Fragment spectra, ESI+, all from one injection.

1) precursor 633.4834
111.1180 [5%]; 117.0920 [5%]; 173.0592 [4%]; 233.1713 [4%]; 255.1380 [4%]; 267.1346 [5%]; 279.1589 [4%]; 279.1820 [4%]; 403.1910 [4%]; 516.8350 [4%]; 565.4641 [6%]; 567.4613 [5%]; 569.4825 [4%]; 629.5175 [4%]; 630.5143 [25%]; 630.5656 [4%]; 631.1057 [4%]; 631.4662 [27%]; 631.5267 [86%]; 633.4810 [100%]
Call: Fragments with one fitting formula: 117.0920 C6H13O2+, 111.1180 C8H15+. tR 14.2 min.

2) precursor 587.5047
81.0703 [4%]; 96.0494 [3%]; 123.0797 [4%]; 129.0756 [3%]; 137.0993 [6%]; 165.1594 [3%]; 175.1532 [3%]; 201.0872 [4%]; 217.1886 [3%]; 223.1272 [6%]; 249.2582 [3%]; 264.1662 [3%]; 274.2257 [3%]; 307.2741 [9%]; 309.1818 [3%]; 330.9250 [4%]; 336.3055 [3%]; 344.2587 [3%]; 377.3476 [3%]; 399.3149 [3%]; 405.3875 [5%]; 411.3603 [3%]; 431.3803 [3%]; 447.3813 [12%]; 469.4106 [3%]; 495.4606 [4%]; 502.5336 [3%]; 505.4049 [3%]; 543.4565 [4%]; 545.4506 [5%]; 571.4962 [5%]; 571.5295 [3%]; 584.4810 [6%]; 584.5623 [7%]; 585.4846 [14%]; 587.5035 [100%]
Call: Tentative composition C38H67O4+. A better scan would help confirm this. tR 14.2 min.

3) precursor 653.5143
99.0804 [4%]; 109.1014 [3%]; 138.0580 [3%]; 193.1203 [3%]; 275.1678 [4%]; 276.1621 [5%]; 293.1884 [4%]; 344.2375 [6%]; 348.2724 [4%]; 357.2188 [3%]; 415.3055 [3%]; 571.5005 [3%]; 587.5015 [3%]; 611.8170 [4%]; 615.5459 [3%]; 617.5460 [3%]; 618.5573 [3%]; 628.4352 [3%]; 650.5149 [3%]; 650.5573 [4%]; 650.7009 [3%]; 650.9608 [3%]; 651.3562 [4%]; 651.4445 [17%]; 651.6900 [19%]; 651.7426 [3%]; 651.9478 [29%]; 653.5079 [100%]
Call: Tentative composition C40H70NaO5+. Another ion of the same compound would help confirm this. tR 14.3 min.

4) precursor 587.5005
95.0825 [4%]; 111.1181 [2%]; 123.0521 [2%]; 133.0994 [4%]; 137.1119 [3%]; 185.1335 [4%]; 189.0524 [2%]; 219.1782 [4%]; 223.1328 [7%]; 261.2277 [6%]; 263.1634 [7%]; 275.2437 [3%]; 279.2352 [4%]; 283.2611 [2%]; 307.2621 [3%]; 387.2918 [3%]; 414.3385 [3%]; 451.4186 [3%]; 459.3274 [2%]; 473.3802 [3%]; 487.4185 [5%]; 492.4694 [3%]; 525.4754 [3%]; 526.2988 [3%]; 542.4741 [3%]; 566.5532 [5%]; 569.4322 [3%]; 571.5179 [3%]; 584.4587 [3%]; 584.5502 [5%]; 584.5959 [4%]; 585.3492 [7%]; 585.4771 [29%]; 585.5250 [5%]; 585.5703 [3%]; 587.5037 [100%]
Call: Tentative composition C38H67O4+. A better scan would help confirm this. tR 14.2 min.

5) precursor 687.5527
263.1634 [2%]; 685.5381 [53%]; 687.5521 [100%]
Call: Ranked ion formulas (unconfirmed): C38H75N2O8+ 0.16. tR 14.1 min.

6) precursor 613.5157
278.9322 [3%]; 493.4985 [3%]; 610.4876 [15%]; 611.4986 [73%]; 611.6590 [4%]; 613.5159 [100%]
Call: Tentative composition C40H69O4+. A better scan would help confirm this. tR 14.0 min.

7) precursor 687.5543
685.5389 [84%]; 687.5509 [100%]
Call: Ranked ion formulas (unconfirmed): C38H75N2O8+ 0.13. tR 14.1 min.

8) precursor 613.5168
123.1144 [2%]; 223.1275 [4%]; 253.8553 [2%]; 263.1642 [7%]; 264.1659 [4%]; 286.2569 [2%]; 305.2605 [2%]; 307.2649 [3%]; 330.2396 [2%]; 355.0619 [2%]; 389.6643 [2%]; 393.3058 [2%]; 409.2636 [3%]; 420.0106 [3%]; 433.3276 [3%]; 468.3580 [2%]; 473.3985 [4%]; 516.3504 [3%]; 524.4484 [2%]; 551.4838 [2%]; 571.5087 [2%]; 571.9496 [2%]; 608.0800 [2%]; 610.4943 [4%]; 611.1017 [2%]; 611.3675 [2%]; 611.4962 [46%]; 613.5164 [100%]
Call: Tentative composition C40H69O4+. A better scan would help confirm this. tR 14.2 min.

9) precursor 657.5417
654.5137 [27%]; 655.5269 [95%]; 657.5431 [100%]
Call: Reads as inorganic or metal-containing ion. A better scan would help confirm this. Estimated probability 0.72. tR 14.2 min.

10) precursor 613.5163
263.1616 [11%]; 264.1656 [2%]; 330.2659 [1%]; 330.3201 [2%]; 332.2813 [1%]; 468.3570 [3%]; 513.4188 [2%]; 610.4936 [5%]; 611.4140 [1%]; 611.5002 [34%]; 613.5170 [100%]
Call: Tentative composition C40H69O4+. A better scan would help confirm this. tR 14.2 min.

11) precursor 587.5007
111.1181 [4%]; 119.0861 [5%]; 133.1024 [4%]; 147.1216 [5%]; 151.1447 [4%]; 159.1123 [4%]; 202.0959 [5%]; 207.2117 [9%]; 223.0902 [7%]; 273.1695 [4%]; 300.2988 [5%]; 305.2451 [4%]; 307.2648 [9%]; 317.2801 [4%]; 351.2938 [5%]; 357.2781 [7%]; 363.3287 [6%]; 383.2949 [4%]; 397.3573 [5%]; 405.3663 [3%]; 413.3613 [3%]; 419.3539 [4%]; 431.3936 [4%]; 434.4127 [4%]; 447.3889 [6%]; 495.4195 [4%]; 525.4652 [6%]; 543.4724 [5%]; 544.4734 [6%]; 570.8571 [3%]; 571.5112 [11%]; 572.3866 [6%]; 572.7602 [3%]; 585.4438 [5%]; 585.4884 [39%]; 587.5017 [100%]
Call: Tentative composition C38H67O4+. A better scan would help confirm this. tR 14.3 min.

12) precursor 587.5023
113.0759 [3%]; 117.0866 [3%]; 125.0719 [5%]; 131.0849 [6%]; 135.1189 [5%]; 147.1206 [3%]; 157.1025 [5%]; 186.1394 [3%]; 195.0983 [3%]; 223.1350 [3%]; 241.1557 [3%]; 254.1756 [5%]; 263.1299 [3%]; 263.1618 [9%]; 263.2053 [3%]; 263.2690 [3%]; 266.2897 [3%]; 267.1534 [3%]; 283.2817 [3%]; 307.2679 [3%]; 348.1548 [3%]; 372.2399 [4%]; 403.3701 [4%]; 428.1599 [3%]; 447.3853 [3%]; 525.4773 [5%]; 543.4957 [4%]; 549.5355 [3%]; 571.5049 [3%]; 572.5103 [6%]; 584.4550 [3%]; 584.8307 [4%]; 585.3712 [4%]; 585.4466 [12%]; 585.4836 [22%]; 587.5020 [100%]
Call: Tentative composition C38H67O4+. A better scan would help confirm this. tR 14.2 min.

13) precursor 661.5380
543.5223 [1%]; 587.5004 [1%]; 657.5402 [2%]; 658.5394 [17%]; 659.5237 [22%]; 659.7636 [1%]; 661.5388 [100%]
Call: Tentative composition C39H74NaO6+. Another ion of the same compound would help confirm this. tR 14.0 min.

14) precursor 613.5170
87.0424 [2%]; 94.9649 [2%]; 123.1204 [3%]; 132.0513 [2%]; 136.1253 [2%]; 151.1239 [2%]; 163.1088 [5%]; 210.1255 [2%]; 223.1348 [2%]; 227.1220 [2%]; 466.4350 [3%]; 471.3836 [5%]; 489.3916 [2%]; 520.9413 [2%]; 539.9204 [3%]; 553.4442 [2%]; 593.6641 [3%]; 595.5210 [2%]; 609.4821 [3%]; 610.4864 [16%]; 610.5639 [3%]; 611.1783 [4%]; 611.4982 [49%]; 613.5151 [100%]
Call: Tentative composition C40H69O4+. A better scan would help confirm this. tR 14.0 min.

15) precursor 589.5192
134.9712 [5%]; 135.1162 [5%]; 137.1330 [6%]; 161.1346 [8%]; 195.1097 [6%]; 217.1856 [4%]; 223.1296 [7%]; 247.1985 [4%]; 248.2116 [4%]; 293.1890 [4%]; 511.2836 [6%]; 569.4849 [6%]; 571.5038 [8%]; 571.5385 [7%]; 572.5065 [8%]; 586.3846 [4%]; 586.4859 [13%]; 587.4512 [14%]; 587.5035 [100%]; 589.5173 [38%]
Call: Tentative composition C38H69O4+. tR 14.2 min.

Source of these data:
Organism or sample type: Mus musculus
Acquired on: maXis
Preparation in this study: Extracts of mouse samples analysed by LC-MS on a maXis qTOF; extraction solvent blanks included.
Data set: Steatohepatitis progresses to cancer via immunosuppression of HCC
